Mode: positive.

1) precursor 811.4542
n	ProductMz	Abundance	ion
1	155.0816	222	C7H11N2O2+
2	252.1323	213	C10H16N6O2+•
3	323.2062	253
4	351.2007	206	C16H31O8+
5	438.2316	122
6	549.2658	87
7	567.2767	270	C25H39N6O9+
8	568.2823	95
9	652.3729	80	C28H54N5O12+ (C9H9N3 lost)
10	657.3823	79
11	662.3504	85
12	680.3595	349	C31H50N7O10+ (C6H13NO2 lost)
13	681.3643	131
14	811.4562	999	precursor
Which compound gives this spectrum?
Best ion formula, uncertain: C37H63N8O12+. Observed at 238 s.

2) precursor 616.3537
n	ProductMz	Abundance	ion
1	86.0971	128	C5H12N+
2	120.0812	123	C8H10N+
3	129.1012	372	C6H13N2O+
4	197.1291	109	C10H17N2O2+
5	201.1224	129	C9H17N2O3+
6	215.1380	749	C10H19N2O3+
7	225.1236	192	C11H17N2O3+
8	243.1342	999	C11H19N2O4+
9	243.1695	109	C12H23N2O3+
10	244.1341	160
11	260.1957	173	C12H26N3O3+
12	338.2057	101	C17H28N3O4+
13	356.2128	113	C12H30N5O7+
14	485.2620	103
Annotation?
Best ion formula, uncertain: C28H50N5O10+. Observed at 247 s.

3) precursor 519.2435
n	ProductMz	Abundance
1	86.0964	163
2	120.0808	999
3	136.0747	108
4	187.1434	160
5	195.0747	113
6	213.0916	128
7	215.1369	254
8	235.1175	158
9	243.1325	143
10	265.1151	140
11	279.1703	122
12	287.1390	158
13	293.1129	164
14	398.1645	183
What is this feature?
Low-mass fragments fit 120.0808 C8H10N+, 86.0964 C5H12N+. Observed at 246 s.

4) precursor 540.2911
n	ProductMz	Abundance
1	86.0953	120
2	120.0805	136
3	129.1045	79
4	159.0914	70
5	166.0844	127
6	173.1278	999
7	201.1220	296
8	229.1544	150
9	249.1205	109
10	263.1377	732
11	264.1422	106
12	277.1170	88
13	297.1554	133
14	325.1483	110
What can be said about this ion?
Low-mass fragments fit 159.0914 C10H11N2+, 120.0805 C8H10N+. Observed at 251 s.

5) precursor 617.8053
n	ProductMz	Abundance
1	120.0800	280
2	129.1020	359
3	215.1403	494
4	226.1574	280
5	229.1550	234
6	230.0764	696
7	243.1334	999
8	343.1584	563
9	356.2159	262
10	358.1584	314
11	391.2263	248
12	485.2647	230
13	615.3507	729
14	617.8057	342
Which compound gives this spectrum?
Low-mass fragments fit 129.1020 C6H13N2O+, 120.0800 C8H10N+. Observed at 242 s.

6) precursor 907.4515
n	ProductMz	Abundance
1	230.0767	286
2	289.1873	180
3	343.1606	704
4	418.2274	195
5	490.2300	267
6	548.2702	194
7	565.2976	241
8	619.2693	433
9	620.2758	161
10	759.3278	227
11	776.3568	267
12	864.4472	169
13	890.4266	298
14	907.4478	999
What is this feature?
Mass differences fit NH3 to 890.4266, HNCO to 864.4472. Observed at 248 s.

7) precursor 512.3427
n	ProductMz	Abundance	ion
1	86.0966	216	C5H12N+
2	120.0817	192
3	127.0861	461	C6H11N2O+
4	129.1032	162
5	136.0753	139	C8H10NO+
6	143.1151	130
7	155.0807	999	C7H11N2O2+
8	156.0835	119
9	187.1461	138
10	215.1389	365	C10H19N2O3+
11	233.1495	141	C10H21N2O4+
12	240.1686	232
13	268.1657	406	C13H22N3O3+
14	272.1747	165	C16H22N3O+
Which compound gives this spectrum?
C25H46N5O6+; most likely C25H45N5O6 as [M+H]+. No structure assigned. Observed at 249 s.

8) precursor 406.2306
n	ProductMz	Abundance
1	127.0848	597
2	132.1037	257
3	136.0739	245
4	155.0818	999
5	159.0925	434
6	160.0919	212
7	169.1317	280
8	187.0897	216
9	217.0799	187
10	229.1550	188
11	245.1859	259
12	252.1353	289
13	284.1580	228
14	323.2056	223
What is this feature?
Low-mass fragments fit 155.0818 C7H11N2O2+. Observed at 239 s.

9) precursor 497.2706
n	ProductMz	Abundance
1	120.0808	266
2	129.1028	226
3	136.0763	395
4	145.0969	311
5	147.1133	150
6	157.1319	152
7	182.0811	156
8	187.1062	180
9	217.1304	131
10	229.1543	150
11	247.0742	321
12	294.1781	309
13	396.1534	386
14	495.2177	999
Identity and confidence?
Low-mass fragments fit 145.0969 C6H13N2O2+, 120.0808 C8H10N+. Observed at 242 s.

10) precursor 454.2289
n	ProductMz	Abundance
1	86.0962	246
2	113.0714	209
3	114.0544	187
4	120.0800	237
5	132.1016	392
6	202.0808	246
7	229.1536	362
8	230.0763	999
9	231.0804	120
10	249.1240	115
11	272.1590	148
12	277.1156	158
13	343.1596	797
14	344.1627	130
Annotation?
Low-mass fragments fit 132.1016 C6H14NO2+, 120.0800 C8H10N+, 114.0544 C5H8NO2+, 113.0714 C5H9N2O+, 86.0962 C5H12N+. Observed at 248 s.

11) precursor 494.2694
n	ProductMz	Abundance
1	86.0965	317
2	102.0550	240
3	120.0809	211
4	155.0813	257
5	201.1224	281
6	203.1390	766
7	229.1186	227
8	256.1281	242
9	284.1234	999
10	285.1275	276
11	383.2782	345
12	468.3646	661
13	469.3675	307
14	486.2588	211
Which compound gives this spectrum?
Low-mass fragments fit 155.0813 C7H11N2O2+, 120.0809 C8H10N+, 102.0550 C4H8NO2+, 86.0965 C5H12N+. Observed at 243 s.

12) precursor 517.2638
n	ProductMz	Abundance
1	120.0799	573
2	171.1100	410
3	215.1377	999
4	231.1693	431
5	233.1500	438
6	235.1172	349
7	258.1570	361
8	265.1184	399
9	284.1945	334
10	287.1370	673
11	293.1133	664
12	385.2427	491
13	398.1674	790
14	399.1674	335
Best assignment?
Unknown. Observed at 247 s.

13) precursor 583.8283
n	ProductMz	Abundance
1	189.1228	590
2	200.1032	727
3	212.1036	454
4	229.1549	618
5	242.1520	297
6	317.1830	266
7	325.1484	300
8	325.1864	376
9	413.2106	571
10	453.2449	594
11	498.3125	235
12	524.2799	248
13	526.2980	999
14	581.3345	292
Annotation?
Unassigned. Observed at 237 s.

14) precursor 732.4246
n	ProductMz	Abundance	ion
1	120.0813	152	C8H10N+
2	185.0904	225	C6H11N5O2+•
3	201.1234	110	C9H17N2O3+
4	215.1374	109
5	231.1693	136	C11H23N2O3+
6	280.1629	210
7	298.1744	290	C12H22N6O3+•
8	318.1854	118	C22H24NO+
9	370.2077	107
10	415.2535	999
11	416.2546	221
12	489.2788	125
13	562.3217	297	C28H44N5O7+ (C8H14N2O2 lost)
14	597.3375	153	C31H45N6O6+ (C5H13NO3 lost)
Best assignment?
C36H58N7O9+; most likely C36H57N7O9 as [M+H]+. No structure assigned. Observed at 251 s.

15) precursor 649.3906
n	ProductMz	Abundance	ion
1	120.0812	425	C8H10N+
2	129.1012	317	C6H13N2O+
3	136.0761	622	C8H10NO+
4	197.1279	316	C10H17N2O2+
5	199.1778	568
6	215.1225	336
7	229.1559	366
8	249.1581	438	C12H19N5O+•
9	265.1161	423
10	277.1523	999
11	348.1919	826	C18H26N3O4+
12	349.1933	395
13	403.1612	319	C19H23N4O6+
14	419.2330	354
Which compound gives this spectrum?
Tentatively CC(C)CC(NC(=O)C(NC(=O)C(C)NC(=O)C(C)NC(=O)C(CC(C)C)NC(=O)C(N)Cc1ccc(O)cc1)C(C)C)C(=O)O or a related isomer (C32H52N6O8, [M+H]+). Observed at 245 s.
Chance of each structure for C32H52N6O8 [M+H]+: CC(C)CC(NC(=O)C(NC(=O)C(C)NC(=O)C(C)NC(=O)C(CC(C)C)NC(=O)C(N)Cc1ccc(O)cc1)C(C)C)C(=O)O (20%); other (80%)

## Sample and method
Organism or sample type: Homo sapiens
MS platform: maXis
This injection: extract: ethyl acetate and methanol; clinical group: cystic fibrosis; method: Bruker maXis Impact II, C18 reversed-phase LC-MS/MS; material: sputum
Data set: Longitudinal CF Sputum Samples
Repository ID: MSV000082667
